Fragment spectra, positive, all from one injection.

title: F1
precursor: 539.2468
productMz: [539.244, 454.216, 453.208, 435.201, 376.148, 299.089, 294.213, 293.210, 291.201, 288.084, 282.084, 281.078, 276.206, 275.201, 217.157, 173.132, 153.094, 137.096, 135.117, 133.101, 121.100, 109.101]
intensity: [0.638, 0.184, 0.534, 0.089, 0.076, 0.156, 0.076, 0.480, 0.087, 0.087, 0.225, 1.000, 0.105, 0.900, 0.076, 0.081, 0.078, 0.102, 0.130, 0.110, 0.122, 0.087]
assignment: [null, "C21H35NaO9+•", "C21H34NaO9+ (loss of C4H6O2)", "C23H31O8+", null, null, null, "C18H29O3+", null, null, null, null, null, null, null, "C13H17+", null, "C9H13O+", "C10H15+", "C10H13+", "C9H13+", "C8H13+"]
Best ion formula, uncertain: C25H40NaO11+. A better scan would help confirm this. (p = 0.69). Retention 239 s.

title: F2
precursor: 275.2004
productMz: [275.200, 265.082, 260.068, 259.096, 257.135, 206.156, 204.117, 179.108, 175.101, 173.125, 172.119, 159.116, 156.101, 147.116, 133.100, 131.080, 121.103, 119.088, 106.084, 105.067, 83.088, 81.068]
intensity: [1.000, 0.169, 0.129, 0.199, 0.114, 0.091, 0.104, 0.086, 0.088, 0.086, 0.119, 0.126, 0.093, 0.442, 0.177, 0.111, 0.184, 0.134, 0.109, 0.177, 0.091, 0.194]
Ion formula C18H27O2+; adduct and structure open. Retention 251 s.

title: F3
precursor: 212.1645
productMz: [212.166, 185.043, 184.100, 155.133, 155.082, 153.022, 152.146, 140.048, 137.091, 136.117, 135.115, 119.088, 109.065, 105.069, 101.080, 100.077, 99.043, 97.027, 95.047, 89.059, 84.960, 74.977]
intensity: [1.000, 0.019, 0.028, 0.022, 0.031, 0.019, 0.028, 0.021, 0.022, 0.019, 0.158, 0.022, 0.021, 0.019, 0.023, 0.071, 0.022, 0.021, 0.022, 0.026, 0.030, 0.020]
By mass alone: 109.065 C7H9O+, 89.059 C4H9O2+. Retention 232 s.

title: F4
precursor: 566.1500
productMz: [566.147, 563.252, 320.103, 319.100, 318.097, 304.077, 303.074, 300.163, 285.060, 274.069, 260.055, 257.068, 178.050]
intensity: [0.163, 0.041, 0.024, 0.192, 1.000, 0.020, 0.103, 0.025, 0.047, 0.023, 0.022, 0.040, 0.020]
assignment: ["C25H28NO14+ (precursor)", null, null, null, "C16H16NO6+", null, "C15H13NO6+•", null, "C12H13O8+", null, null, null, null]
C25H28NO14+; most likely C25H27NO14 as [M+H]+. No structure assigned. (p = 0.72). Retention 241 s.

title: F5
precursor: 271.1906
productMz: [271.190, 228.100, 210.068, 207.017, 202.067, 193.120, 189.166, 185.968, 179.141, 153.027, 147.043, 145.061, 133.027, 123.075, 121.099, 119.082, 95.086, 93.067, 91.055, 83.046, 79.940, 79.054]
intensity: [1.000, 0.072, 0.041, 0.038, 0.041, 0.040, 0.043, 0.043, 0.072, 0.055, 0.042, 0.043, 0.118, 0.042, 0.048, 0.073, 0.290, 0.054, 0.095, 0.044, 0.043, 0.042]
Ion formula C15H27O4+; adduct and structure open. Retention 230 s.

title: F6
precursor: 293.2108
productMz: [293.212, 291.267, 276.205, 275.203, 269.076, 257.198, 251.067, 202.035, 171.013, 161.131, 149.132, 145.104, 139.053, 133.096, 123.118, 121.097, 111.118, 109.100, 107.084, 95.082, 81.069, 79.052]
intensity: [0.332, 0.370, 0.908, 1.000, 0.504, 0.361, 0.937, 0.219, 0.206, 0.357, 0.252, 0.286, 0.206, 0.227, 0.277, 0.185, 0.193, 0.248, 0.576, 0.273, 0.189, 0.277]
Best ion formula, uncertain: C18H29O3+. Some main peaks are unassigned, so the spectrum may be mixed. Retention 251 s.

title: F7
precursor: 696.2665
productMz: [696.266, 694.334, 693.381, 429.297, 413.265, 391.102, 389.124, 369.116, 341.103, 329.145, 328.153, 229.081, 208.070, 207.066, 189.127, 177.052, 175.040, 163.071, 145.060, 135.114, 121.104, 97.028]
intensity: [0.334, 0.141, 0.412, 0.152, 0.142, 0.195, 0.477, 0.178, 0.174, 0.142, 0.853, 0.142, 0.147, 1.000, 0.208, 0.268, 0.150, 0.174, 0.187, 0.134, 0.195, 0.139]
Best ion formula, uncertain: C36H42NO13+. A better scan would help confirm this. Retention 239 s.

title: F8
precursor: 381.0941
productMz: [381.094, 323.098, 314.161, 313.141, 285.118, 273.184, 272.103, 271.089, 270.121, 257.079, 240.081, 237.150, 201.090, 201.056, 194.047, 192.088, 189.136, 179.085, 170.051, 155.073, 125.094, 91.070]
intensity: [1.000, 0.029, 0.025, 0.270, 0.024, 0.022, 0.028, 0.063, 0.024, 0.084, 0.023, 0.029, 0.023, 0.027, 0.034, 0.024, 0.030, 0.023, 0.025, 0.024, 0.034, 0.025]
Best ion formula, uncertain: C19H18NaO7+. A better scan would help confirm this. Retention 249 s.

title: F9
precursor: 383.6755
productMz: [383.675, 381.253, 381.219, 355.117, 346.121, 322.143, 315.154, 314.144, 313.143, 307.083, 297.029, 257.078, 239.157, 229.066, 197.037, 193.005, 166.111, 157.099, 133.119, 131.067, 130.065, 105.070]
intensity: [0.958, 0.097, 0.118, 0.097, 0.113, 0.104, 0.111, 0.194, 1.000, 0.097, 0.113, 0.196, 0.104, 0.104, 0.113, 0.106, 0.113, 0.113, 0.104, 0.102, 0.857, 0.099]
By mass alone: 130.065 C9H8N+, 105.070 C8H9+. Retention 237 s.

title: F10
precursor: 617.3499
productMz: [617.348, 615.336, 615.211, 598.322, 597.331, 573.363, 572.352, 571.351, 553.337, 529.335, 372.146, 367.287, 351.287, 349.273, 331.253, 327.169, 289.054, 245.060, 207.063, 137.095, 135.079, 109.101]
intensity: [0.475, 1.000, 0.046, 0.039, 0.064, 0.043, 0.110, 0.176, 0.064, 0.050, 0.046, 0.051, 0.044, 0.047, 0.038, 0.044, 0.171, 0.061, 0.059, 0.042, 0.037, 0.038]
Ion formula C29H54NaO12+; adduct and structure open. This ion alone may not settle the call. Retention 246 s.

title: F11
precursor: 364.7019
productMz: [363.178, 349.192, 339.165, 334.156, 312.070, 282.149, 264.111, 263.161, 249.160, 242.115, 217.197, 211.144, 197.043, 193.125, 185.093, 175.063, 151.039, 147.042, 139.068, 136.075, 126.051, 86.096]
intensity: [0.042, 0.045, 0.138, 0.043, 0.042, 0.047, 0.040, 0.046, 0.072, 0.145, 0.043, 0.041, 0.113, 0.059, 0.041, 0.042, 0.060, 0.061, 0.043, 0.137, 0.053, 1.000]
By mass alone: 136.075 C8H10NO+, 86.096 C5H12N+. Retention 235 s.

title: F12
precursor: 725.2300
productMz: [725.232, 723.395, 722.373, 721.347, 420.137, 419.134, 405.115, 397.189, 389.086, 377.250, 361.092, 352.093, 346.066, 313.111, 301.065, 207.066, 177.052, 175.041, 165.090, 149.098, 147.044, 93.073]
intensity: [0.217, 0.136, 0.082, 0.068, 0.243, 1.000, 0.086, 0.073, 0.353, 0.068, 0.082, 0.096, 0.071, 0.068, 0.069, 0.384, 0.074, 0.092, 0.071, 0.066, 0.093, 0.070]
assignment: ["C33H41O18+ (precursor)", null, null, null, null, "C21H23O9+", null, null, "C19H17O9+", null, "C18H17O8+", null, null, "C11H21O10+", null, null, null, null, "C10H13O2+", null, "C9H7O2+", null]
Best ion formula, uncertain: C33H41O18+. (p = 0.86). Retention 245 s.
Structure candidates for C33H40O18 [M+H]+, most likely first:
Natsudaidain 3-(4-O-3-hydroxy-3-methylglutaroylglucoside), COc1ccc(-c2oc3c(OC)c(OC)c(OC)c(OC)c3c(=O)c2OC2OC(CO)C(OC(=O)CC(C)(O)CC(=O)O)C(O)C2O)cc1OC (0.14)
2-Feruloyl-1-sinapoylgentiobiose, COc1cc(C=CC(=O)OC2C(OC(=O)C=Cc3cc(OC)c(O)c(OC)c3)OC(COC3OC(CO)C(O)C(O)C3O)C(O)C2O)ccc1O (0.04)
COc1cc(C=CC(=O)OC2C(O)C(CO)OC2(COC(=O)C=Cc2cc(OC)c(O)c(OC)c2)OC2OC(CO)C(O)C(O)C2O)ccc1O (0.03)
other (0.79)

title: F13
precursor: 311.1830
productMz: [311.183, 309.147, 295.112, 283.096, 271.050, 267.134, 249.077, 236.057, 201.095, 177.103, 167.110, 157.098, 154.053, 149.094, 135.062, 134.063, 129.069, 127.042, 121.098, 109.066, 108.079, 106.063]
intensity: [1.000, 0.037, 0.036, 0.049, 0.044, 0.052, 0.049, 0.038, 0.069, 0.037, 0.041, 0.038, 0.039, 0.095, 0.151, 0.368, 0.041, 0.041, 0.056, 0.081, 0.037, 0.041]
By mass alone: 129.069 C10H9+. Retention 230 s.

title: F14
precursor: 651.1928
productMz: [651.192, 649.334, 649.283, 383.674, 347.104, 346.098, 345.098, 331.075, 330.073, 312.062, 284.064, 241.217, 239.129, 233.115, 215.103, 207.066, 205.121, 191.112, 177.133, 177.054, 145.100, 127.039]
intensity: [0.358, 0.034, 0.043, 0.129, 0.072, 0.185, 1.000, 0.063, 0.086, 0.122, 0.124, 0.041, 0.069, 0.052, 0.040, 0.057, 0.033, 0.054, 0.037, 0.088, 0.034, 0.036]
C30H35O16+; most likely C30H34O16 as [M+H]+. No structure assigned. Retention 233 s.

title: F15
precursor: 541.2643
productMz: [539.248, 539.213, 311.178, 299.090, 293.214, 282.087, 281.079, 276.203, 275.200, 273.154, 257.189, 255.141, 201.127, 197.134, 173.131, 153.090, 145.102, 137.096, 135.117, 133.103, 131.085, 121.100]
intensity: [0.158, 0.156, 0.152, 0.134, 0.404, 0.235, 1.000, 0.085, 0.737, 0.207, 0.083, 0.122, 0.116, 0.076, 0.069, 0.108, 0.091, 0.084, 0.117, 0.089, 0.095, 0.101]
Ion formula C27H41O11+; adduct and structure open. A better scan would help confirm this. Retention 230 s.

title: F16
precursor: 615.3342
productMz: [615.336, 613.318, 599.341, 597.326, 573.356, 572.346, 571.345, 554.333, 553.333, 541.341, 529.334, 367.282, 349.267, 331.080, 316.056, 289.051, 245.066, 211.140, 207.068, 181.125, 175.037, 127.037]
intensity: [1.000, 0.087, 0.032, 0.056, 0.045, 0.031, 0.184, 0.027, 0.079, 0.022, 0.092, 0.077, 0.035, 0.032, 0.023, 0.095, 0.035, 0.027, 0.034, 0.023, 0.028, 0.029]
assignment: ["C29H52NaO12+ (precursor)", null, null, "C29H50NaO11+ (loss of H2O)", null, null, "C28H52NaO10+ (loss of CO2)", null, "C28H50NaO9+ (loss of CH2O3)", null, "C26H50NaO9+ (loss of C3H2O3)", null, null, null, null, "C9H14NaO9+", null, null, null, null, null, null]
C29H52NaO12+; most likely C29H52O12 as [M+Na]+. No structure assigned. This ion alone may not settle the call. (p = 0.75). Retention 246 s.

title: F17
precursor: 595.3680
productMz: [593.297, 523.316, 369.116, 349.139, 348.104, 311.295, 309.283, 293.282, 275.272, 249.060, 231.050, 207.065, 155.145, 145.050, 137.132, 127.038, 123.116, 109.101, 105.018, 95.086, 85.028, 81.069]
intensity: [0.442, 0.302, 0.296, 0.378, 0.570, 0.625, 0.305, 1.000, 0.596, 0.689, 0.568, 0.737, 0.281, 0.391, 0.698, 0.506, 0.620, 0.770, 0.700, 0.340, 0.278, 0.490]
assignment: [null, null, null, null, null, "C20H39O2+", null, null, "C20H35+", "C9H13O8+", "C9H11O7+", "C11H11O4+", null, "C6H9O4+", "C10H17+", null, "C9H15+", "C8H13+", "C3H5O4+", "C7H11+", "C4H5O2+", "C6H9+"]
C29H55O12+; most likely C29H54O12 as [M+H]+. No structure assigned. A better scan would help confirm this. (p = 0.88). Retention 240 s.

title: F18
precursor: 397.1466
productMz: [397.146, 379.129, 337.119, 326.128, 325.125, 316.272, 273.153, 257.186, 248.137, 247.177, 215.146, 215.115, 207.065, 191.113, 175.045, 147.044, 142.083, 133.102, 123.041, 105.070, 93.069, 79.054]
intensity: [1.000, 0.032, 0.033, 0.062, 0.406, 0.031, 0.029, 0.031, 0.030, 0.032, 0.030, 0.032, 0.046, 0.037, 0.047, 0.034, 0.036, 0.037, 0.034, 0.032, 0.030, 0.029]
By mass alone: 105.070 C8H9+, 79.054 C6H7+. Retention 240 s.

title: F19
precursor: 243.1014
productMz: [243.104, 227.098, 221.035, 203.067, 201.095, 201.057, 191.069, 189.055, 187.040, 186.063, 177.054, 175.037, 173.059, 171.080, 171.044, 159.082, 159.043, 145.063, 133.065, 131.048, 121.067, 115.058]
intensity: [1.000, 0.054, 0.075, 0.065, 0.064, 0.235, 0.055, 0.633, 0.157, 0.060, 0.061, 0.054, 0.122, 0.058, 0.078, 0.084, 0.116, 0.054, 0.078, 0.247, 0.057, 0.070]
Losses from the precursor: C4H8 to 187.040. Retention 242 s.

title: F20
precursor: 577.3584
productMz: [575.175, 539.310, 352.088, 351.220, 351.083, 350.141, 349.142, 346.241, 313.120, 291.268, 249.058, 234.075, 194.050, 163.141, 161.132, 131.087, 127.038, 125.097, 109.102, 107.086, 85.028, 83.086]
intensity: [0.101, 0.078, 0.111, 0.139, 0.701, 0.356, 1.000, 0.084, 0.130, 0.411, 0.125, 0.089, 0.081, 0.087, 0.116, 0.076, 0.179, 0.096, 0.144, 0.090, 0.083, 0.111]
Ion formula C29H53O11+; adduct and structure open. This ion alone may not settle the call. Some main peaks are unassigned, so the spectrum may be mixed. Retention 245 s.

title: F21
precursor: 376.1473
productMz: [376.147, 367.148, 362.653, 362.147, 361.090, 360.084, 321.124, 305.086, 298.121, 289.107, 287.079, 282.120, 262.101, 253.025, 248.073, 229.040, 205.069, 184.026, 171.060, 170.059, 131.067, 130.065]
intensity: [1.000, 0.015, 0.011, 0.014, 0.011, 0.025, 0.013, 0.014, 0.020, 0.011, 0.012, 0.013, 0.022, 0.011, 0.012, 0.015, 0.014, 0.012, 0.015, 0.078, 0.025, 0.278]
Formula candidates: C16H21F3N3O4+, score 0.83. Top candidate: [M+H]+ of C16H20F3N3O4. Under C16H21F3N3O4+: fragments: 287.079 C16H10F3N2+, 282.120 C14H15F3N3+, 262.101 C7H15F3N3O4+, 248.073 C10H12F2NO4+, 205.069 C6H12F3O4+, 170.059 C11H8NO+, 130.065 C9H8N+. Retention 236 s.

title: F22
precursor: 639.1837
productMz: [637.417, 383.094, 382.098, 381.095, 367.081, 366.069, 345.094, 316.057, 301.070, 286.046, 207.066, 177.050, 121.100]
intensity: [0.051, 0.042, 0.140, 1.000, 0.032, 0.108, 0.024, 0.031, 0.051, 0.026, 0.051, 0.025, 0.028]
Best ion formula, uncertain: C33H31N6O4S2+. A better scan would help confirm this. (p = 0.69). Retention 243 s.

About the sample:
Species: Citrus sinensis
Instrument: maXis 4G
Preparation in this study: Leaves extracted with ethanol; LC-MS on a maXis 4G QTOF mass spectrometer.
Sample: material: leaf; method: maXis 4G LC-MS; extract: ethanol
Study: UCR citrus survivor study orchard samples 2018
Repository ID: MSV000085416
